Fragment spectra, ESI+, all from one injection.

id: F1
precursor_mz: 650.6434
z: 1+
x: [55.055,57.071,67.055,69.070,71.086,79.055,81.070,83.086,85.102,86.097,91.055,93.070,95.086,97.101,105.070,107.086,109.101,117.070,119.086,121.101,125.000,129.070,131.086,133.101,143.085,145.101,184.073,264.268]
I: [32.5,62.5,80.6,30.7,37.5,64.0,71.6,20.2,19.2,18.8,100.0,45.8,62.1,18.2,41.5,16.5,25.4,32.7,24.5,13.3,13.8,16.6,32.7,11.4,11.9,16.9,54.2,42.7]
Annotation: Candidate ion formulas, none certain: C42H84NO3+ (94% of fragment height). If right, neutral C42H83NO3, [M+H]+. Under C42H84NO3+: peaks explained: 264.268 C18H34N+, 145.101 C11H13+, 143.085 C11H11+, 133.101 C10H13+, 131.086 C10H11+, 129.070 C10H9+, 121.101 C9H13+, 119.086 C9H11+, 117.070 C9H9+, 109.101 C8H13+, 107.086 C8H11+, 105.070 C8H9+, 97.101 C7H13+, 95.086 C7H11+, 93.070 C7H9+, 91.055 C7H7+, 86.097 C5H12N+, 85.102 C6H13+, 83.086 C6H11+, 81.070 C6H9+, 79.055 C6H7+, 71.086 C5H11+, 69.070 C5H9+, 67.055 C5H7+, 57.071 C4H9+, 55.055 C4H7+. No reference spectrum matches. tR 3.7 min.

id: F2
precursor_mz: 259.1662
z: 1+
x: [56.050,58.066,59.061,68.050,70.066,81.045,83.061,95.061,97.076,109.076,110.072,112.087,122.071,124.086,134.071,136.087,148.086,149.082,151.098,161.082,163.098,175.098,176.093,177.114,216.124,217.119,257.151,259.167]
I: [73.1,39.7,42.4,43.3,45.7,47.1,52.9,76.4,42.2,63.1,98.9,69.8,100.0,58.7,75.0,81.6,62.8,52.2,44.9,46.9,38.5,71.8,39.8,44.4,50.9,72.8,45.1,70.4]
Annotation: Precursor loses C3H6 to 217.119. Small ions: 136.087 C7H10N3+, 134.071 C7H8N3+, 122.071 C6H8N3+, 112.087 C5H10N3+, 110.072 C5H8N3+, 109.076 C6H9N2+, 97.076 C5H9N2+, 95.061 C5H7N2+, 83.061 C4H7N2+, 81.045 C4H5N2+, 70.066 C4H8N+, 68.050 C4H6N+, 59.061 C2H7N2+, 58.066 C3H8N+, 56.050 C3H6N+. Commonly read as 110.072 (histidine immonium), 70.066 (proline immonium), though other structures fit. Candidate ion formulas, none certain: C13H19N6+ (90% of fragment height). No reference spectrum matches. tR 5.3 min.

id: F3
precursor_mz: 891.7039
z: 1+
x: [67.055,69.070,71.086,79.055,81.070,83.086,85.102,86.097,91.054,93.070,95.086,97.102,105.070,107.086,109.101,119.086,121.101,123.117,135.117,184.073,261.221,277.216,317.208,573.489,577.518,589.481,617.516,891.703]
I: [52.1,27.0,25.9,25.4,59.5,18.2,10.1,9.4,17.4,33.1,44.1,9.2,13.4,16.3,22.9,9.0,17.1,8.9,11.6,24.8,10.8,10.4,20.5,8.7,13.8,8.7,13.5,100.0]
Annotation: Small ions: 135.117 C10H15+, 123.117 C9H15+, 121.101 C9H13+, 119.086 C9H11+, 109.101 C8H13+, 107.086 C8H11+, 105.070 C8H9+, 97.102 C7H13+, 95.086 C7H11+, 93.070 C7H9+, 91.054 C7H7+, 86.097 C5H12N+, 85.102 C6H13+, 83.086 C6H11+, 81.070 C6H9+, 79.055 C6H7+, 71.086 C5H11+, 69.070 C5H9+, 67.055 C5H7+. Commonly read as 91.054 (benzyl or tropylium), though other structures fit. No formula scored well. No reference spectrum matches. tR 4.9 min.

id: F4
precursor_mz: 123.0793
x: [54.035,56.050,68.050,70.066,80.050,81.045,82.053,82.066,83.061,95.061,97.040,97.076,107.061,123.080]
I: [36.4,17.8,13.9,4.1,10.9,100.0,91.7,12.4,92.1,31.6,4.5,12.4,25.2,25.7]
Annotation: Small ions: 107.061 C6H7N2+, 95.061 C5H7N2+, 83.061 C4H7N2+, 82.066 C5H8N+, 81.045 C4H5N2+, 80.050 C5H6N+, 68.050 C4H6N+, 56.050 C3H6N+, 54.035 C3H4N+. No formula scored well. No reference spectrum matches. tR 5.2 min.

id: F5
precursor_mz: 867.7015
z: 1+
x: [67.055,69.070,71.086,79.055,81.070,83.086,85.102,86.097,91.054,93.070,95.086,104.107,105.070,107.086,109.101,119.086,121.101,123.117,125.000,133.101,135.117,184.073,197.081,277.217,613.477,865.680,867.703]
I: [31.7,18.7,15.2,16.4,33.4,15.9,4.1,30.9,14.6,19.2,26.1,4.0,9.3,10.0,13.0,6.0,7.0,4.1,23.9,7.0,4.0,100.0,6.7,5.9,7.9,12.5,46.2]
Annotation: Small ions: 133.101 C10H13+, 121.101 C9H13+, 119.086 C9H11+, 109.101 C8H13+, 107.086 C8H11+, 105.070 C8H9+, 95.086 C7H11+, 93.070 C7H9+, 91.054 C7H7+, 86.097 C5H12N+, 83.086 C6H11+, 81.070 C6H9+, 79.055 C6H7+, 71.086 C5H11+, 69.070 C5H9+, 67.055 C5H7+. No formula scored well. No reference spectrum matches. tR 4.6 min.

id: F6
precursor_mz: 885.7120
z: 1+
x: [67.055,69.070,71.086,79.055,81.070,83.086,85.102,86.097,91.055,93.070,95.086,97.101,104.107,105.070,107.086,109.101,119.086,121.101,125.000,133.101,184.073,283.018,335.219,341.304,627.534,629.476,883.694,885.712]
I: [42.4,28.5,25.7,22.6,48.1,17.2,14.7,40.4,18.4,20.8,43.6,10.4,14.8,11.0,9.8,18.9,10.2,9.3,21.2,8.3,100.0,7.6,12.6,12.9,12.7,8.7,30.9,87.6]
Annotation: Small ions: 133.101 C10H13+, 121.101 C9H13+, 119.086 C9H11+, 109.101 C8H13+, 107.086 C8H11+, 105.070 C8H9+, 104.107 C5H14NO+, 97.101 C7H13+, 95.086 C7H11+, 93.070 C7H9+, 91.055 C7H7+, 86.097 C5H12N+, 85.102 C6H13+, 83.086 C6H11+, 81.070 C6H9+, 79.055 C6H7+, 71.086 C5H11+, 69.070 C5H9+, 67.055 C5H7+. Commonly read as 91.055 (benzyl or tropylium), though other structures fit. No formula scored well. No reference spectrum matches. tR 4.3 min.

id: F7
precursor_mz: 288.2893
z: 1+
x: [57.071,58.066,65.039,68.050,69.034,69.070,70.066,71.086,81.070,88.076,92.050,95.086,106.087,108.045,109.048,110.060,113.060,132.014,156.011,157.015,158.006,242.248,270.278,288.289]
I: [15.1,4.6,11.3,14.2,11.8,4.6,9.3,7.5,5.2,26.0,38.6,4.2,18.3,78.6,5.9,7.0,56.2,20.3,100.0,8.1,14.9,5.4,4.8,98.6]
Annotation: Composition C17H38NO2+; not identified further. tR 3.1 min.

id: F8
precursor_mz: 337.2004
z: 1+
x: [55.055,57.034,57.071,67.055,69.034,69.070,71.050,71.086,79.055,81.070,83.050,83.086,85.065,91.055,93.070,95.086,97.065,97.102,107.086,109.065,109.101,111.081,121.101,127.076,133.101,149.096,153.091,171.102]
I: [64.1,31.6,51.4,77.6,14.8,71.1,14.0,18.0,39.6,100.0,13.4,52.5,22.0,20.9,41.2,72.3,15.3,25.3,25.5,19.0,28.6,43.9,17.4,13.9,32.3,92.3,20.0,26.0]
annotation: ["C4H7+","C3H5O+","C4H9+","C5H7+","C4H5O+","C5H9+","C4H7O+","C5H11+","C6H7+","C6H9+","C5H7O+","C6H11+","C5H9O+","C7H7+","C7H9+","C7H11+","C6H9O+","C7H13+","C8H11+","C7H9O+","C8H13+","C7H11O+","C9H13+","C7H11O2+","C10H13+","C10H13O+","C9H13O2+","C9H15O3+"]
Annotation: C19H29O5+; most likely C19H28O5 as [M+H]+. No structure assigned. Confidence 0.90. tR 3.1 min.

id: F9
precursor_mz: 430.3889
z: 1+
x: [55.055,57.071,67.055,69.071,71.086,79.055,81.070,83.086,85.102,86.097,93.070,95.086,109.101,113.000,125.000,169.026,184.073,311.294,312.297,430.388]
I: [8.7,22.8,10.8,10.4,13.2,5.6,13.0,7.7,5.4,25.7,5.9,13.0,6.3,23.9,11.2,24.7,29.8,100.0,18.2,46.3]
annotation: ["C4H7+","C4H9+","C5H7+","C5H9+","C5H11+","C6H7+","C6H9+","C6H11+","C6H13+","C5H12N+","C7H9+","C7H11+","C8H13+",null,null,null,null,"C20H39O2+",null,"C25H52NO4+ precursor"]
Annotation: Tentative composition C25H52NO4+. Confidence 0.53. tR 3.0 min.

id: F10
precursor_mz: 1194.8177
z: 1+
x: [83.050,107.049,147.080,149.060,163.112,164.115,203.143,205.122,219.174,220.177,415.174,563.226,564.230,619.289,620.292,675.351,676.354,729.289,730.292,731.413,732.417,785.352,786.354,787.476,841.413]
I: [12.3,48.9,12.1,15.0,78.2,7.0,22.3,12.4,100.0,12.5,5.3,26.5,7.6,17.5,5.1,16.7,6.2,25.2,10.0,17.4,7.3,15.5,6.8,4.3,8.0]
annotation: ["C5H7O+","C7H7O+ hydroxybenzyl","C10H11O+","C9H9O2+","C11H15O+",null,"C14H19O+","C13H17O2+","C15H23O+ from *Cc1cc(C(C)(C)C)c(O)c(C(C)(C)C)c1",null,"C23H27O7+",null,null,null,null,null,null,"C41H45O12+",null,null,null,"C45H53O12+",null,"C48H67O9+",null]
Annotation: [M+NH4]+ of C73H108O12, probably Antioxidant 1010, CC(C)(C)c1cc(CCC(=O)OCC(COC(=O)CCc2cc(C(C)(C)C)c(O)c(C(C)(C)C)c2)(COC(=O)CCc2cc(C(C)(C)C)c(O)c(C(C)(C)C)c2)COC(=O)CCc2cc(C(C)(C)C)c(O)c(C(C)(C)C)c2)cc(C(C)(C)C)c1O. Confidence 0.83. tR 4.2 min.
Candidates for C73H108O12 [M+NH4]+, with the chance of each: Antioxidant 1010, CC(C)(C)c1cc(CCC(=O)OCC(COC(=O)CCc2cc(C(C)(C)C)c(O)c(C(C)(C)C)c2)(COC(=O)CCc2cc(C(C)(C)C)c(O)c(C(C)(C)C)c2)COC(=O)CCc2cc(C(C)(C)C)c(O)c(C(C)(C)C)c2)cc(C(C)(C)C)c1O: 0.83; something else: 0.17

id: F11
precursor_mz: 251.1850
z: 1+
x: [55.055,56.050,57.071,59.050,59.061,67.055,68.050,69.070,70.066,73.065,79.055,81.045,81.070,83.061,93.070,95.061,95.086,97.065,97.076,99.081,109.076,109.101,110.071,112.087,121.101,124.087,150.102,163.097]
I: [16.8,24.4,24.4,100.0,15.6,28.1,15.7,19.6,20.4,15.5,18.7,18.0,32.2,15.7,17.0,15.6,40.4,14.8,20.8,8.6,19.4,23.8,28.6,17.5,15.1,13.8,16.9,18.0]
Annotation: Small ions: 150.102 C8H12N3+, 124.087 C6H10N3+, 121.101 C9H13+, 112.087 C5H10N3+, 110.071 C5H8N3+, 109.076 C6H9N2+, 97.076 C5H9N2+, 95.086 C7H11+, 95.061 C5H7N2+, 93.070 C7H9+, 83.061 C4H7N2+, 81.070 C6H9+, 81.045 C4H5N2+, 79.055 C6H7+, 73.065 C4H9O+, 70.066 C4H8N+, 69.070 C5H9+, 68.050 C4H6N+, 67.055 C5H7+, 59.061 C2H7N2+, 59.050 C3H7O+, 57.071 C4H9+, 56.050 C3H6N+, 55.055 C4H7+. Commonly read as 110.071 (histidine immonium), 70.066 (proline immonium), though other structures fit. No formula scored well. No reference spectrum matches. tR 5.3 min.

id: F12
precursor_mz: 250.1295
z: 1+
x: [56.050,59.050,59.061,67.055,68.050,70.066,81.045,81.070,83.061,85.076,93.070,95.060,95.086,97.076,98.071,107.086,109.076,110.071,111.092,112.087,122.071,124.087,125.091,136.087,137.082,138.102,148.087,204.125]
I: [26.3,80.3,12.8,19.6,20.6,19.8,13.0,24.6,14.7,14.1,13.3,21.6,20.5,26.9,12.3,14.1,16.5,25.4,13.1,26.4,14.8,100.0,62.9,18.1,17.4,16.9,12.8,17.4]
annotation: ["C3H6N+","C3H7O+","C2H7N2+","C5H7+","C4H6N+","C4H8N+","C4H5N2+","C6H9+","C4H7N2+","C4H9N2+","C7H9+","C5H7N2+","C7H11+","C5H9N2+","C4H8N3+","C8H11+","C6H9N2+","C5H8N3+","C6H11N2+","C5H10N3+","C6H8N3+","C6H10N3+",null,"C7H10N3+","C6H9N4+","C7H12N3+","C8H10N3+","C10H14N5+ (CH2O2 lost)"]
Annotation: Tentative composition C11H16N5O2+. This ion alone may not settle the call. Confidence 0.90. tR 5.1 min.

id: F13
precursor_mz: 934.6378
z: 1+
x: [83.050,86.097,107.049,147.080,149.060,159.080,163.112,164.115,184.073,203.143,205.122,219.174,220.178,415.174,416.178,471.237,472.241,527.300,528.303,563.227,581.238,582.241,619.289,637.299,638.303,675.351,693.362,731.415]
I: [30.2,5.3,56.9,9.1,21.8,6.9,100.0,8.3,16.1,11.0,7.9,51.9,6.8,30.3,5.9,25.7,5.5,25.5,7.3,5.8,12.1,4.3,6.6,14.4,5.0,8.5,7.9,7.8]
annotation: ["C5H7O+",null,"C7H7O+ hydroxybenzyl","C10H11O+","C9H9O2+","C11H11O+","C11H15O+",null,"C9H12O4+•","C14H19O+","C13H17O2+","C15H23O+ from *Cc1cc(C(C)(C)C)c(O)c(C(C)(C)C)c1",null,"C23H27O7+",null,"C27H35O7+",null,"C31H43O7+",null,null,"C32H37O10+",null,null,null,null,null,"C40H53O10+",null]
Annotation: [M+NH4]+ of C56H84O10, probably CC(C)(C)c1cc(CCC(=O)OCC(CO)(COC(=O)CCc2cc(C(C)(C)C)c(O)c(C(C)(C)C)c2)COC(=O)CCc2cc(C(C)(C)C)c(O)c(C(C)(C)C)c2)cc(C(C)(C)C)c1O. Confidence 0.74. tR 3.6 min.
Candidates for C56H84O10 [M+NH4]+, with the chance of each: CC(C)(C)c1cc(CCC(=O)OCC(CO)(COC(=O)CCc2cc(C(C)(C)C)c(O)c(C(C)(C)C)c2)COC(=O)CCc2cc(C(C)(C)C)c(O)c(C(C)(C)C)c2)cc(C(C)(C)C)c1O: 0.74; something else: 0.26

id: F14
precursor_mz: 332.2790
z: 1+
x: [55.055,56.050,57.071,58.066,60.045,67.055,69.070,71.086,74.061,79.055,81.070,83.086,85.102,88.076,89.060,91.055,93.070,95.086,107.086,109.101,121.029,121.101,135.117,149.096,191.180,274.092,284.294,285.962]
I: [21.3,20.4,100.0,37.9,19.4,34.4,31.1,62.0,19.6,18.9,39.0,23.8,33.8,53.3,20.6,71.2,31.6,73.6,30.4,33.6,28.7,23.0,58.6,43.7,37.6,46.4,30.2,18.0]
annotation: ["C4H7+",null,"C4H9+",null,null,"C5H7+","C5H9+","C5H11+",null,"C6H7+","C6H9+","C6H11+","C6H13+",null,null,"C7H7+","C7H9+","C7H11+","C8H11+","C8H13+",null,"C9H13+","C10H15+","C10H13O+",null,null,null,null]
Annotation: Tentative composition C18H38NO4+. Confidence 0.90. tR 3.1 min.

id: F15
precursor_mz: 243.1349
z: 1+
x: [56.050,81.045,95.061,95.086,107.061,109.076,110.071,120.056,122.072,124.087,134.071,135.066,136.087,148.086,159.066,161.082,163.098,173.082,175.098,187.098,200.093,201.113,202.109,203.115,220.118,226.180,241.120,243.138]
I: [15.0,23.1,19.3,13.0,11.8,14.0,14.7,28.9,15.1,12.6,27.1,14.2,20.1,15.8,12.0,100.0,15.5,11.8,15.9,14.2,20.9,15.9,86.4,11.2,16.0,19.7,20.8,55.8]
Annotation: Small ions: 136.087 C7H10N3+, 134.071 C7H8N3+, 124.087 C6H10N3+, 120.056 C6H6N3+, 110.071 C5H8N3+, 109.076 C6H9N2+, 107.061 C6H7N2+, 95.086 C7H11+, 95.061 C5H7N2+, 81.045 C4H5N2+, 56.050 C3H6N+. Candidate ion formulas, none certain: C12H15N6+ (87% of fragment height). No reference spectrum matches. tR 4.6 min.

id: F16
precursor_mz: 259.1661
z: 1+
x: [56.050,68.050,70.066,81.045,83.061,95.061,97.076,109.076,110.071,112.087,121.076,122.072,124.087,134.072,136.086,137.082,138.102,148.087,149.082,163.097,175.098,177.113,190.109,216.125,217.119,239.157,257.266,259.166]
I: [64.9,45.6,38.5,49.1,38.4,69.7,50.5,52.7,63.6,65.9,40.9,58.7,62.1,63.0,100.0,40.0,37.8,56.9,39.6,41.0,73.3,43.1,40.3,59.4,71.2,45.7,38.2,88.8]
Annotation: Precursor loses C3H6 to 217.119. Small ions: 148.087 C8H10N3+, 138.102 C7H12N3+, 136.086 C7H10N3+, 134.072 C7H8N3+, 124.087 C6H10N3+, 112.087 C5H10N3+, 110.071 C5H8N3+, 109.076 C6H9N2+, 97.076 C5H9N2+, 95.061 C5H7N2+, 83.061 C4H7N2+, 81.045 C4H5N2+, 70.066 C4H8N+, 68.050 C4H6N+, 56.050 C3H6N+. Commonly read as 110.071 (histidine immonium), 70.066 (proline immonium), though other structures fit. Candidate ion formulas, none certain: C13H19N6+ (96% of fragment height). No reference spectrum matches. tR 4.9 min.

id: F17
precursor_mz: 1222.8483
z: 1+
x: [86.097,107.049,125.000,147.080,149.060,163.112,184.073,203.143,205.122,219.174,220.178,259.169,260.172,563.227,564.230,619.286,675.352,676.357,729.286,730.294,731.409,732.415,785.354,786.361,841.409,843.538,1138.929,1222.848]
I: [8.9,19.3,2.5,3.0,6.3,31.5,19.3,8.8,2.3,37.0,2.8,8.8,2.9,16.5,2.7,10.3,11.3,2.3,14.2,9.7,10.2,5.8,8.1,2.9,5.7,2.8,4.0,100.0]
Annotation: Small ions: 107.049 C7H7O+, 86.097 C5H12N+. No formula scored well. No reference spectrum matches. tR 4.2 min.

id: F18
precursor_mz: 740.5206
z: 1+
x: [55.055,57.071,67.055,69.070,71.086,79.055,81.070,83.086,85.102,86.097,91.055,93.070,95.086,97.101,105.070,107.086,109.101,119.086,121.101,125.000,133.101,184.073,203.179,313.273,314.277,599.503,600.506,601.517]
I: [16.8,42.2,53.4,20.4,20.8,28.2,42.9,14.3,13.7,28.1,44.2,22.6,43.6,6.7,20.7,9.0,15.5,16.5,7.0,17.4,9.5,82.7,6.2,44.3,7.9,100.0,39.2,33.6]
annotation: ["C4H7+","C4H9+","C5H7+","C5H9+","C5H11+","C6H7+","C6H9+","C6H11+","C6H13+","C5H12N+","C7H7+","C7H9+","C7H11+","C7H13+","C8H9+","C8H11+","C8H13+","C9H11+","C9H13+","C2H6O4P+","C10H13+","C5H15NO4P+","C15H23+","C19H37O3+",null,"C39H67O4+",null,null]
Annotation: Tentative composition C41H75NO8P+. Class: Glycerophospholipids. Confidence 0.89. tR 3.7 min.

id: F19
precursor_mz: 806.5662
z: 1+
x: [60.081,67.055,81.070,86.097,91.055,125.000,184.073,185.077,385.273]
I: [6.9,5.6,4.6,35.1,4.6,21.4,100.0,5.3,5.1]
annotation: ["C3H10N+","C5H7+","C6H9+","C5H12N+","C7H7+","C2H6O4P+","C5H15NO4P+",null,null]
Annotation: Probably PC 38:6, C46H80NO8P, as [M+H]+. Confidence 0.80. tR 4.1 min.

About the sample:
Mass spectrometer: Q Exactive
Sample metadata: run type: blank; method: C8 column, positive mode, Q Exactive
Study: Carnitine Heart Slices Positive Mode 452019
